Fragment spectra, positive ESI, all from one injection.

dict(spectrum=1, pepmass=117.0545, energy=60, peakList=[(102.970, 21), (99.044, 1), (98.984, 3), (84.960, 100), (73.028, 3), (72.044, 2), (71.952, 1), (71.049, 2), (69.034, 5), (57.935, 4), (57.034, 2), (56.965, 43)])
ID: Ion formula C5H9O3+; adduct and structure open. This scan alone may not settle the call. Some main peaks are unassigned, so the spectrum may be mixed. The spectrum may be mixed. It comes off at 3.4 min.

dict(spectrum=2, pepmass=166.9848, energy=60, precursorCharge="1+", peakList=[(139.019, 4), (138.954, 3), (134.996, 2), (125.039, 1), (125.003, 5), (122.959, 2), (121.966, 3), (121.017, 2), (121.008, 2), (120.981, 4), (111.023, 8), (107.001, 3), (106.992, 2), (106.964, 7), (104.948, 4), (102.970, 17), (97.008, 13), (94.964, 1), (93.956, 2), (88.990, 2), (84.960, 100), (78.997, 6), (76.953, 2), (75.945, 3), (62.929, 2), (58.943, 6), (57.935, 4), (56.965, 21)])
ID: Reads as inorganic or metal-containing ion. Confidence 0.80. The spectrum may be mixed. It comes off at 4.3 min.

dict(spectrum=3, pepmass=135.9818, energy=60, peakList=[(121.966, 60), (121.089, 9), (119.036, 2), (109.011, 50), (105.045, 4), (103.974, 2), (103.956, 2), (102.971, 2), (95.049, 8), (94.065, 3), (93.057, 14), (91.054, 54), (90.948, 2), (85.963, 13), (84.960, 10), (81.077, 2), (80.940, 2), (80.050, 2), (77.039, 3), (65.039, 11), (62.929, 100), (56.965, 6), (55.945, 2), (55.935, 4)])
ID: Reads as inorganic or metal-containing ion. Confidence 0.80. The spectrum may be mixed. It comes off at 3.9 min.

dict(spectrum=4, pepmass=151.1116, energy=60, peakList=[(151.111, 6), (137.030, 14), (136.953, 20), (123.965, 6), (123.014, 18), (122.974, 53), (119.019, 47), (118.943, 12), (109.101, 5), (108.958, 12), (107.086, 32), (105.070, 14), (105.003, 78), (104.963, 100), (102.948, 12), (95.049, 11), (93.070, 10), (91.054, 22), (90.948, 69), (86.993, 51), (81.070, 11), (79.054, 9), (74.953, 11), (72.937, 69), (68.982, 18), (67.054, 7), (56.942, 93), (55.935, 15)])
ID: Tentative composition C10H15O+. This scan alone may not settle the call. Some main peaks are unassigned, so the spectrum may be mixed. The spectrum may be mixed. It comes off at 4.4 min.

dict(spectrum=5, pepmass=114.0913, energy=60, precursorCharge="1+", peakList=[(114.091, 100, "C6H12NO+ (precursor)"), (97.065, 3, "C6H9O+ (NH3 lost)"), (96.081, 6, "C6H10N+ (H2O lost)"), (90.948, 5), (86.060, 5, "C4H8NO+ (C2H4 lost)"), (82.029, 3), (79.054, 11, "C6H7+ (H2O + NH3 lost)"), (72.941, 2), (72.937, 7), (69.070, 11, "C5H9+ (CH3NO lost)"), (69.033, 2, "C4H5O+ (C2H7N lost)"), (68.050, 5, "C4H6N+ (C2H6O lost)"), (55.054, 2, "C4H7+ (C2H5NO lost)")])
ID: Tentatively Caprolactam, OC1=NCCCCC1 (C6H11NO, [M+H]+). Confidence 0.66. It comes off at 4.2 min.
Possible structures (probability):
Caprolactam, OC1=NCCCCC1 as [M+H]+ 0.66
Aminocaproic acid, NCCCCCC(=O)O as [M+H-H2O]+ 0.04
none of these 0.30

dict(spectrum=6, pepmass=183.0863, energy=60, peakList=[(183.090, 12), (150.969, 7), (136.954, 8), (129.055, 10, "C6H9O3+ (3 H2O lost)"), (123.965, 18), (122.974, 10), (118.943, 8), (113.964, 20), (111.044, 13, "C6H7O2+ (H8O4 lost)"), (104.963, 31), (99.044, 13, "C5H7O2+ (CH8O4 lost)"), (98.984, 7), (95.049, 8), (90.948, 24), (87.044, 8, "C4H7O2+ (C2H8O4 lost)"), (85.028, 27, "C4H5O2+ (C2H10O4 lost)"), (83.049, 30, "C5H7O+"), (81.034, 13, "C5H5O+"), (72.937, 28), (71.049, 8, "C4H7O+"), (69.034, 100, "C4H5O+"), (64.927, 14), (61.029, 15, "C2H5O2+"), (57.034, 17, "C3H5O+"), (56.942, 40), (56.935, 10), (55.935, 18), (55.054, 8, "C4H7+")])
ID: Likely Mannitol, OCC(O)C(O)C(O)C(O)CO or a close isomer (C6H14O6, [M+H]+). Confidence 0.77. It comes off at 3.5 min.
Possible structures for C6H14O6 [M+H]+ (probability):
Mannitol, OCC(O)C(O)C(O)C(O)CO 0.77
none of these 0.23

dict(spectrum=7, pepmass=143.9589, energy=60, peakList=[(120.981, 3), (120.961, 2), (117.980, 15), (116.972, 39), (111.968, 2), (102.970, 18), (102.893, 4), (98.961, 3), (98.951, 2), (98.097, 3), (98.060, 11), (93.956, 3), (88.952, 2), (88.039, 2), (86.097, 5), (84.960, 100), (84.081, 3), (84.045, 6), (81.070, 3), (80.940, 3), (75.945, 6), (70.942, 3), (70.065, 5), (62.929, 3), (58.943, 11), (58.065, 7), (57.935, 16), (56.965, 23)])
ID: Reads as inorganic or metal-containing ion. Confidence 0.80. The spectrum may be mixed. It comes off at 3.7 min.

dict(spectrum=8, pepmass=377.1417, energy=60, precursorCharge="1+", peakList=[(377.142, 100, "C14H26NaO10+ (precursor)"), (319.137, 25, "C12H24NaO8+ (C2H2O2 lost)"), (261.132, 4), (202.089, 2), (198.992, 2), (124.915, 1)])
ID: Tentative composition C14H26NaO10+. Confidence 0.89. It comes off at 4.4 min.

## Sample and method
Mass spectrometer: Thermo Q Exactive Orbitrap
Material: cytokinin standard mix
Run type: standard
Method: positive mode, data-dependent top5 MS2
Run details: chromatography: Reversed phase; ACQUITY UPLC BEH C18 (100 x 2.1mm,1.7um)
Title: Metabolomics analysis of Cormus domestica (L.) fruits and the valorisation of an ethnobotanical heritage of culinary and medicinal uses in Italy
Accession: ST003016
